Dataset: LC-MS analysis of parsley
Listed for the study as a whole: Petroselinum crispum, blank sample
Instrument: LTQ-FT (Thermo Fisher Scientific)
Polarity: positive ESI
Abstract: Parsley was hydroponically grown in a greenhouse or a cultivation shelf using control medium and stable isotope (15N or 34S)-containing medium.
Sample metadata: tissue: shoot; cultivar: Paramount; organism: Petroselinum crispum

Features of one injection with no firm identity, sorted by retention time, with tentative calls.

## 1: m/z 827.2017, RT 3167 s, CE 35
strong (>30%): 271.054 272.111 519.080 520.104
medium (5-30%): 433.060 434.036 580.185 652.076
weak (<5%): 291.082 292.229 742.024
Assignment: Likely formula C39H38O20 ([M+H]+, ion C39H39O20+). A better scan would help confirm this. (p = 0.77).
Peak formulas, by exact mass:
520.104: C20H24O16+•
433.060: C16H17O14+

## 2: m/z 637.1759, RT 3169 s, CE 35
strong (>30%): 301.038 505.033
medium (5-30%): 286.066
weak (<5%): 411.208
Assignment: Composition C29H33O16+; not identified further. A better scan would help confirm this.

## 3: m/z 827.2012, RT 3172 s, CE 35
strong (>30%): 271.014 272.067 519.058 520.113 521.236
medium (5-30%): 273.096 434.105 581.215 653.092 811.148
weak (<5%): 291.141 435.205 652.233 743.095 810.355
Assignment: Composition C39H39O20+; not identified further. A better scan would help confirm this.

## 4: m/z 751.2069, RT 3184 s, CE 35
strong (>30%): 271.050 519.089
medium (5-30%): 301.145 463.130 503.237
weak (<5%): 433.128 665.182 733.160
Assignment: Formula candidates: C28H40N4O18P+ (score 0.11, explains 85%).

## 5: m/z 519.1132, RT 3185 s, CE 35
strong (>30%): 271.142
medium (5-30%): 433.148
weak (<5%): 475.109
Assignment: Unknown.

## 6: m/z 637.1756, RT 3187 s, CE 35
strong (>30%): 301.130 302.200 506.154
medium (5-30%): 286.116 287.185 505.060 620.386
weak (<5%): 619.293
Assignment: Best ion formula, uncertain: C29H33O16+. A better scan would help confirm this.

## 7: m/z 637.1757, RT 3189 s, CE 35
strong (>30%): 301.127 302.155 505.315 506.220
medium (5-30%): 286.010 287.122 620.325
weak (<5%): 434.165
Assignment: Best ion formula, uncertain: C29H33O16+. A better scan would help confirm this. Some main peaks are unassigned, so the spectrum may be mixed.

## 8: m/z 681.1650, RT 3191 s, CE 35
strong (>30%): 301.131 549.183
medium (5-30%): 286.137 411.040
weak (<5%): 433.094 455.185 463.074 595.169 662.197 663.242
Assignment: Best ion formula, uncertain: C30H33O18+. A better scan would help confirm this. Some main peaks are unassigned, so the spectrum may be mixed. The spectrum may be mixed.
